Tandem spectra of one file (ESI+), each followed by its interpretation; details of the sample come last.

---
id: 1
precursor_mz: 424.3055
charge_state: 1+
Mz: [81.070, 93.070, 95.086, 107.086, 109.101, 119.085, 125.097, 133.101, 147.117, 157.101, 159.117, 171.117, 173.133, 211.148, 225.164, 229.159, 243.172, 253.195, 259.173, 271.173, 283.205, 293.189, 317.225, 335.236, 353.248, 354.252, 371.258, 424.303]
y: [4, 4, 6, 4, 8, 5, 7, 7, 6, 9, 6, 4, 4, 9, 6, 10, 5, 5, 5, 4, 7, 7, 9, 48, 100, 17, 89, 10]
assignment: ["C6H9+", "C7H9+", "C7H11+", "C8H11+", "C8H13+", "C9H11+", "C8H13O+", "C10H13+", "C11H15+", "C12H13+", "C12H15+", "C13H15+", "C13H17+", "C16H19+", "C17H21+", "C16H21O+", null, null, null, null, null, "C21H25O+", null, "C24H31O+ (loss of H11NO4)", "C24H33O2+ (loss of H9NO3)", null, "C24H35O3+ (loss of 2 H2O + NH3)", "C24H42NO5+ precursor"]
Result: Likely 3-Dehydrocholic acid, CC(CCC(=O)O)C1CCC2C3C(O)CC4CC(=O)CCC4(C)C3CC(O)C12C or a close isomer (C24H38O5, [M+NH4]+). Likely class: Steroids and steroid derivatives. Retention 278 s.
Chance of each structure for C24H38O5 [M+NH4]+: 3-Dehydrocholic acid, CC(CCC(=O)O)C1CCC2C3C(O)CC4CC(=O)CCC4(C)C3CC(O)C12C 0.38 | something else 0.62

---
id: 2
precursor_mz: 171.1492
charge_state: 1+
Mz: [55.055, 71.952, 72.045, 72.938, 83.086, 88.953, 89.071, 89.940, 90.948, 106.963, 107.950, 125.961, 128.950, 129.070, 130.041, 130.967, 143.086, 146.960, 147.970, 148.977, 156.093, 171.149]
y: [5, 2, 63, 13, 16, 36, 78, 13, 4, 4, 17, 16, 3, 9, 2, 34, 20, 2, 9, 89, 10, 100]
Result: Ion formula C9H19N2O+; adduct and structure open. Retention 268 s.

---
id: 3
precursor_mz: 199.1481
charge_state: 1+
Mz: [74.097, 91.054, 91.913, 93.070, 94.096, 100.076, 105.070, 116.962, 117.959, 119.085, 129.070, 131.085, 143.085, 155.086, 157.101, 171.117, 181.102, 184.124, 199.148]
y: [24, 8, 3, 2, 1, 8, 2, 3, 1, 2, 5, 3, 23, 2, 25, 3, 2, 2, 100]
assignment: [null, "C7H7+", null, "C7H9+", null, null, "C8H9+ (loss of C7H10)", null, null, "C9H11+ (loss of C6H8)", "C10H9+ (loss of C5H10)", "C10H11+ (loss of C5H8)", "C11H11+ (loss of C4H8)", "C12H11+ (loss of C3H8)", "C12H13+ (loss of C3H6)", "C13H15+ (loss of C2H4)", null, null, "C15H19+ precursor"]
Result: Tentative composition C15H19+. Retention 271 s.

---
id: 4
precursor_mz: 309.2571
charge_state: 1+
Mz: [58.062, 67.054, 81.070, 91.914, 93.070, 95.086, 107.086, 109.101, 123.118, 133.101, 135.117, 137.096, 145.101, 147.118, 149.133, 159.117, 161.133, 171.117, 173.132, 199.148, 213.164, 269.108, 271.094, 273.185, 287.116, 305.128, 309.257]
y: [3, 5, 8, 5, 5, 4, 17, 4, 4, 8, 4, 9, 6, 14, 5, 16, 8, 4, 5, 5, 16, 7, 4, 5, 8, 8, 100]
assignment: [null, "C5H7+", "C6H9+", null, "C7H9+", "C7H11+", "C8H11+", "C8H13+", "C9H15+", "C10H13+", "C10H15+", null, "C11H13+", "C11H15+", "C11H17+", "C12H15+", "C12H17+", "C13H15+", "C13H17+", "C15H19+", "C16H21+ (loss of C7H12)", null, null, null, null, null, "C23H33+ precursor"]
Result: Tentative composition C23H33+. Retention 272 s.

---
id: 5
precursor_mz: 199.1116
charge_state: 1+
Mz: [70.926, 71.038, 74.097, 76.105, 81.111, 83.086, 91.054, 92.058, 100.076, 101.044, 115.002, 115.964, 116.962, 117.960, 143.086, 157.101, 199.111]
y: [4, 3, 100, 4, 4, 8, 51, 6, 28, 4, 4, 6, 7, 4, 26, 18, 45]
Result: Ion formula C14H15O+; adduct and structure open. A better scan would help confirm this. Retention 266 s.

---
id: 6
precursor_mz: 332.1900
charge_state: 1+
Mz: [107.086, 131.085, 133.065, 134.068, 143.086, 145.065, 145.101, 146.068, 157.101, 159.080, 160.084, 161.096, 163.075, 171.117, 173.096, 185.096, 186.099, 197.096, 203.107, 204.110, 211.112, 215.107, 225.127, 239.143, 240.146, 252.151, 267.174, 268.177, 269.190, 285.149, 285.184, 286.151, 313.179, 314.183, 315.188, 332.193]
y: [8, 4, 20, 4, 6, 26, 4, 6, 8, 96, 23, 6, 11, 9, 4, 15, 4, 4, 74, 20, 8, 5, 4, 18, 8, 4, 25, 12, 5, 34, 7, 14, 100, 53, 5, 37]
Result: Probably not a sample metabolite as such: calcium adduct ion, CaC18H30NO2+. Retention 276 s.

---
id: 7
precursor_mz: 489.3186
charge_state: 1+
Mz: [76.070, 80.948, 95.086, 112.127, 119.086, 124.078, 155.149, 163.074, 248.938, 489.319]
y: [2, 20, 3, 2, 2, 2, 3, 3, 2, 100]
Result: Ion formula C27H46NaO6+; adduct and structure open. A better scan would help confirm this. Retention 261 s.

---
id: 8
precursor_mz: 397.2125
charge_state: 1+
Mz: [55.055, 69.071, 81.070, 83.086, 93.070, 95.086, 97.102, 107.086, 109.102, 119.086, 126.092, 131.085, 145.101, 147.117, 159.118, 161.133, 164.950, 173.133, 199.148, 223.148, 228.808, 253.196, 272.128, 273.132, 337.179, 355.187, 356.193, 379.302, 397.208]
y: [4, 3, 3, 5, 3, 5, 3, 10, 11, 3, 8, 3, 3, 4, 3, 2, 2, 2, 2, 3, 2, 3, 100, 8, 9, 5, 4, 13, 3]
assignment: ["C4H7+", null, null, "C6H11+", null, "C7H11+", null, "C8H11+", "C8H13+", null, "C7H12NO+", null, null, "C11H15+", null, null, null, null, null, null, null, null, "C16H18NO3+", null, "C22H25O3+ (loss of CH4N2O)", null, null, null, "C23H29N2O4+ precursor"]
Result: Ion formula C23H29N2O4+; adduct and structure open. A better scan would help confirm this. Retention 268 s.

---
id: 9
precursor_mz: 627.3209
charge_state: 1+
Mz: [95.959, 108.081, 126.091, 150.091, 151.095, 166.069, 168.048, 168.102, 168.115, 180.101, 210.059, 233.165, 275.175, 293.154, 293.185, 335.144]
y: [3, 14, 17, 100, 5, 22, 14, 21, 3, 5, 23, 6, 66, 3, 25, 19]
assignment: [null, "C7H10N+", "C7H12NO+", "C9H12NO+", null, "C9H12NS+", "C8H10NOS+", "C9H14NO2+", null, "C10H14NO2+", "C10H12NO2S+", "C14H21N2O+", "C16H23N2O2+", null, "C16H25N2O3+", null]
Result: Tentative composition C33H47N4O6S+. Retention 278 s.

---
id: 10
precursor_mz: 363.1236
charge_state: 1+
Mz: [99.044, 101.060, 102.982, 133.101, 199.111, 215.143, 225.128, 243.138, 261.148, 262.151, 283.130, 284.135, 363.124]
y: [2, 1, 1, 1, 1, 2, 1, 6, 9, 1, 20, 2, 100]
assignment: ["C5H7O2+", null, "CH4NaO2S+", null, null, "C15H19O+", null, null, "C16H21O3+", null, "C16H20NaO3+ (loss of CH4O2S)", null, "C17H24NaO5S+ precursor"]
Result: C17H24NaO5S+; most likely C17H24O5S as [M+Na]+. No structure assigned. This ion alone may not settle the call. Retention 266 s.

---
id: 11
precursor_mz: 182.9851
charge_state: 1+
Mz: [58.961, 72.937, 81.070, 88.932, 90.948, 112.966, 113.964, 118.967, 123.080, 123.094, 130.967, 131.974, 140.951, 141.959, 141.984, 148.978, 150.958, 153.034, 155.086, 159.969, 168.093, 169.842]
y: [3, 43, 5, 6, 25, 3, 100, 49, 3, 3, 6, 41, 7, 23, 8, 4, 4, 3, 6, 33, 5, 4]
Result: Reads as inorganic or metal-containing ion. Retention 261 s.

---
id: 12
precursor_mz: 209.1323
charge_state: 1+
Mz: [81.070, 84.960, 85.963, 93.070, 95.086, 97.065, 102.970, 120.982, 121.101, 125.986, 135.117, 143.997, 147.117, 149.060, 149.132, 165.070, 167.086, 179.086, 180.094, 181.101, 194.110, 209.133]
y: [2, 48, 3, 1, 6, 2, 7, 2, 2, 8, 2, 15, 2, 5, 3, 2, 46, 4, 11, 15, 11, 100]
assignment: [null, null, null, null, "C7H11+", null, null, null, null, null, null, null, null, null, null, "C13H9+ (loss of C3H8)", "C13H11+ (loss of C3H6)", "C14H11+ (loss of C2H6)", "C14H12+•", "C14H13+ (loss of C2H4)", "C15H14+•", "C16H17+ precursor"]
Result: Tentative composition C16H17+. Retention 269 s.

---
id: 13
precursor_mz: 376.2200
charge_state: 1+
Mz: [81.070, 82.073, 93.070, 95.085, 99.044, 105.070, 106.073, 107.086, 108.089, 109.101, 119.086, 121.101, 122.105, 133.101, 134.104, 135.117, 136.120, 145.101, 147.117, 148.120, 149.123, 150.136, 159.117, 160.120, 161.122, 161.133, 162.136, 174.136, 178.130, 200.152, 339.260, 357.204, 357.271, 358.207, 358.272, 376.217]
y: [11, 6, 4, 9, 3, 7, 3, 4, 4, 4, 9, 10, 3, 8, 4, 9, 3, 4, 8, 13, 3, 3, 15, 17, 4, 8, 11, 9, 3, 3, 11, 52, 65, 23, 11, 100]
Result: Small ions: 161.133 C12H17+, 159.117 C12H15+, 147.117 C11H15+, 145.101 C11H13+, 135.117 C10H15+, 133.101 C10H13+, 121.101 C9H13+, 119.086 C9H11+, 109.101 C8H13+, 107.086 C8H11+, 105.070 C8H9+, 95.085 C7H11+, 93.070 C7H9+, 81.070 C6H9+. Formula: undetermined. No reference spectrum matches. Retention 271 s.

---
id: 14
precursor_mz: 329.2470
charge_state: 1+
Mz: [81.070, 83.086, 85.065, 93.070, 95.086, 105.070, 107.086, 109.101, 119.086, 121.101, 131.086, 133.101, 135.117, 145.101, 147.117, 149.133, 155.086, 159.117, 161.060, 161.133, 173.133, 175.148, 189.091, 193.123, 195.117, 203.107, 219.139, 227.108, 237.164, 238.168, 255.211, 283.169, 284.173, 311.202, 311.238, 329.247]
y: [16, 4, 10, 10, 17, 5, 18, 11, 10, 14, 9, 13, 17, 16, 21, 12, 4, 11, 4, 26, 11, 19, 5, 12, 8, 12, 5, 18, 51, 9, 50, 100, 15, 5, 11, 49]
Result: Neutral losses: H2O to 311.238. Small ions: 173.133 C13H17+, 161.133 C12H17+, 159.117 C12H15+, 149.133 C11H17+, 147.117 C11H15+, 145.101 C11H13+, 135.117 C10H15+, 133.101 C10H13+, 131.086 C10H11+, 121.101 C9H13+, 119.086 C9H11+, 109.101 C8H13+, 107.086 C8H11+, 105.070 C8H9+, 95.086 C7H11+, 93.070 C7H9+, 85.065 C5H9O+, 81.070 C6H9+. Formula: undetermined. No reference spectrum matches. Retention 264 s.

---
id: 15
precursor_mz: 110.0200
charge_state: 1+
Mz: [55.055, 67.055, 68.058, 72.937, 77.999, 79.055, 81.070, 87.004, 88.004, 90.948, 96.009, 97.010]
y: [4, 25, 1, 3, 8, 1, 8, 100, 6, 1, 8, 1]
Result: Formula: undetermined. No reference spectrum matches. Retention 275 s.

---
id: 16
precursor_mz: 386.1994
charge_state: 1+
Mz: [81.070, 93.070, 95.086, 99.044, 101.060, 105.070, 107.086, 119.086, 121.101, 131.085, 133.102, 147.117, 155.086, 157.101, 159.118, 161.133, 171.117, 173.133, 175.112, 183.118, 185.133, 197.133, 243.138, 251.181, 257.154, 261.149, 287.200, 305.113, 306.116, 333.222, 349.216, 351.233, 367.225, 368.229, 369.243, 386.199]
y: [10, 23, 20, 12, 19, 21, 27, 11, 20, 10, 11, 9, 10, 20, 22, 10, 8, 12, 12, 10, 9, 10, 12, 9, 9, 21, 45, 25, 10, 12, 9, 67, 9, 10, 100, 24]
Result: Small ions: 173.133 C13H17+, 171.117 C13H15+, 161.133 C12H17+, 159.118 C12H15+, 157.101 C12H13+, 155.086 C12H11+, 147.117 C11H15+, 133.102 C10H13+, 121.101 C9H13+, 119.086 C9H11+, 107.086 C8H11+, 105.070 C8H9+, 101.060 C5H9O2+, 99.044 C5H7O2+, 95.086 C7H11+, 93.070 C7H9+, 81.070 C6H9+. Formula: undetermined. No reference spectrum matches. Retention 266 s.

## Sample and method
Sample origin: Rattus norvegicus
Mass spectrometer: Q Exactive
Preparation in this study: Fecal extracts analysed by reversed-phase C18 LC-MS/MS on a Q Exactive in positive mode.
Material: feces
Treatment: prebiotic diet
Setting: normal light-dark cycle
Study: ONR Primary - Rat - fecal
MassIVE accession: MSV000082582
